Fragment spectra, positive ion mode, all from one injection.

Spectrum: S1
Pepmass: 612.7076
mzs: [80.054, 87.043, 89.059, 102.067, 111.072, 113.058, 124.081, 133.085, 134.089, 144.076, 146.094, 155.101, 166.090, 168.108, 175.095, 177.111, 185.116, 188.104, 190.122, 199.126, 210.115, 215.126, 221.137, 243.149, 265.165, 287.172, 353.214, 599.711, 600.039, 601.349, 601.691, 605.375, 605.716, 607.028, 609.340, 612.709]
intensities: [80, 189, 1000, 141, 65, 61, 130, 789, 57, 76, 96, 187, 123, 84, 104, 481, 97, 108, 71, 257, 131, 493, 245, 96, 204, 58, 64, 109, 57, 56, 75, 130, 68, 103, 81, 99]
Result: Small ions: 144.076 C5H10N3O2+, 89.059 C4H9O2+, 87.043 C4H7O2+. Possible markers: 89.059 (polyethylene glycol unit). RT = 235 s

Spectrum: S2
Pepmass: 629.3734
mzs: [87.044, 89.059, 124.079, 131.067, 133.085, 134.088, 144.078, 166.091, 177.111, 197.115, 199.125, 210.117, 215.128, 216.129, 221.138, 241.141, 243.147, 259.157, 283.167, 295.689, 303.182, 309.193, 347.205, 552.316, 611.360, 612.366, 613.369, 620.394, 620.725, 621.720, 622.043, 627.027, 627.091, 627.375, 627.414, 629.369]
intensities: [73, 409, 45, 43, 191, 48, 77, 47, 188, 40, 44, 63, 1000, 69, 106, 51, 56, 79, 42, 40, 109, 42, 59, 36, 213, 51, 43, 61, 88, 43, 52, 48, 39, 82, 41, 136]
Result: Ion C29H57O14+, likely [M+H]+ of C29H56O14; structure open. Confidence 0.75. RT = 236 s.
Fragment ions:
  87.044 C4H7O2+
  89.059 C4H9O2+
  215.128 C11H19O4+
  221.138 C10H21O5+
  283.167 C19H23O2+
  347.205 C17H31O7+
  611.360 C29H55O13+ (loss of H2O)
  629.369 C29H57O14+ (precursor)
Candidates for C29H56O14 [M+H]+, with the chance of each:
  9% O=C(O)CCCCCCCC(=O)OCCOCCOCCOCCOCCOCCOCCOCCOCCOCCO (in silico)
  4% C#CCOCCOCCOCCOCCOCCOCCOCCOCCOCCOCCOCCOCCOCCO
  87% none of these

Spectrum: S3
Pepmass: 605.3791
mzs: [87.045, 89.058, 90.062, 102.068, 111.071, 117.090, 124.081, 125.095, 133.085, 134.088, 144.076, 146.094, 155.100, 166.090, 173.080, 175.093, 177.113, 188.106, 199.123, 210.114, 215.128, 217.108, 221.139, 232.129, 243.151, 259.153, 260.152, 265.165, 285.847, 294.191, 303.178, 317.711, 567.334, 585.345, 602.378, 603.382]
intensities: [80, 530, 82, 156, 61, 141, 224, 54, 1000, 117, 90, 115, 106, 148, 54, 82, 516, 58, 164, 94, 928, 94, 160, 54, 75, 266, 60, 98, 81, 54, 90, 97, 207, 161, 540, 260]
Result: Tentative composition C38H53O6+. This scan alone may not settle the call. RT = 235 s

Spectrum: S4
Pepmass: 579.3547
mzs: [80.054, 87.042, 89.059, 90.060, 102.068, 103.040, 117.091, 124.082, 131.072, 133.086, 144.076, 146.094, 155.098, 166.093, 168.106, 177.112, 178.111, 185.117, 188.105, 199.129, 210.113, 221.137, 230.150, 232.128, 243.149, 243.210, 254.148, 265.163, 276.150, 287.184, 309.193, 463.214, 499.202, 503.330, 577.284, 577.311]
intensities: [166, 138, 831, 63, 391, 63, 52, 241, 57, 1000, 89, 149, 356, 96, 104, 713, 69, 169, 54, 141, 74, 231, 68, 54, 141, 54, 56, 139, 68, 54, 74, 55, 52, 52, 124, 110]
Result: Tentative composition C32H51O9+. This scan alone may not settle the call. Confidence 0.87. RT = 234 s.
Fragment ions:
  103.040 C4H7O3+
  117.091 C6H13O2+
  185.117 C10H17O3+
  243.210 C18H27+
  265.163 C12H25O6+
  287.184 C15H27O5+

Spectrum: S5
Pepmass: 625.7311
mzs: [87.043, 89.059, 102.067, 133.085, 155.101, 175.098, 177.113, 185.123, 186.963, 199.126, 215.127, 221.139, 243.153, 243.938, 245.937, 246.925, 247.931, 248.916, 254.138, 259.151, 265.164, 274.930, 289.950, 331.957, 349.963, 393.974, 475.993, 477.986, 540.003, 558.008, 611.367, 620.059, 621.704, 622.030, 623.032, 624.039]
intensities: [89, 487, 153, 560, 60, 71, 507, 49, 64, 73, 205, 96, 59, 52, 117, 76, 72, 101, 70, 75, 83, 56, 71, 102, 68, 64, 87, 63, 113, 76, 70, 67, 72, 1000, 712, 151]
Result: Small ions: 89.059 C4H9O2+, 87.043 C4H7O2+. Possible markers: 89.059 (polyethylene glycol unit). RT = 236 s

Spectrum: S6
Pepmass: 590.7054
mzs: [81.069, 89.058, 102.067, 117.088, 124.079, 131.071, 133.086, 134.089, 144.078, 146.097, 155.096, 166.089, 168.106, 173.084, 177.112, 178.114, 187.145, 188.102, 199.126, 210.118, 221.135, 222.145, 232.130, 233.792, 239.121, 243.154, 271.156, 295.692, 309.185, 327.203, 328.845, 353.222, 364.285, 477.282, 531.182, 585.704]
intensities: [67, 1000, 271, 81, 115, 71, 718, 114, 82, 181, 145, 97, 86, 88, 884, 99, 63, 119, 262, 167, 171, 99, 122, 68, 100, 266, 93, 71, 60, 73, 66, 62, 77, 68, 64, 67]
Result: Small ions: 81.069 C6H9+. RT = 234 s

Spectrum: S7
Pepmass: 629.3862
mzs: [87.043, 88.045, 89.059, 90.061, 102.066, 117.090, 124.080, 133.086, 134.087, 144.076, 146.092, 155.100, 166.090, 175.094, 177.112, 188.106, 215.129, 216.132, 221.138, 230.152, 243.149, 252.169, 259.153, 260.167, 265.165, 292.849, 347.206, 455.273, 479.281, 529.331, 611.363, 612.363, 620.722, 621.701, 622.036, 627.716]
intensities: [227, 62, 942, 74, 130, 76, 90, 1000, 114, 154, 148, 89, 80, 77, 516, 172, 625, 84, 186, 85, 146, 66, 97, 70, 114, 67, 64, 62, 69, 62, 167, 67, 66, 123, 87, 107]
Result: Small ions: 144.076 C5H10N3O2+, 89.059 C4H9O2+. Possible markers: 89.059 (polyethylene glycol unit). Ranked ion formulas (unconfirmed): C29H53N6O9+ (score 0.09, explains 75%). RT = 237 s

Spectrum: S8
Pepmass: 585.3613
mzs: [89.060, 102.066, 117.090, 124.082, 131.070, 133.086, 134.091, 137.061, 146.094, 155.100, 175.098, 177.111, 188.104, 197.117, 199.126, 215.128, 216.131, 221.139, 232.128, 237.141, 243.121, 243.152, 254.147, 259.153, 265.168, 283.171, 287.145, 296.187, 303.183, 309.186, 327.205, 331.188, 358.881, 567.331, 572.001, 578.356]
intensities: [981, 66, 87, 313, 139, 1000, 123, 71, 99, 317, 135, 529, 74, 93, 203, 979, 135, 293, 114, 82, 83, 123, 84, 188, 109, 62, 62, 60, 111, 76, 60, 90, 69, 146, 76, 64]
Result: Small ions: 131.070 C6H11O3+, 89.060 C4H9O2+. Possible markers: 89.060 (polyethylene glycol unit). RT = 234 s

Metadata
Species: Homo sapiens
MS platform: maXis impact HD
Extract: 90% ethanol-water
Material: stool (fecal swab)
Method: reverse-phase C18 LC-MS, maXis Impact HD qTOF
Study: American Gut Phase 1 - Metabolomics
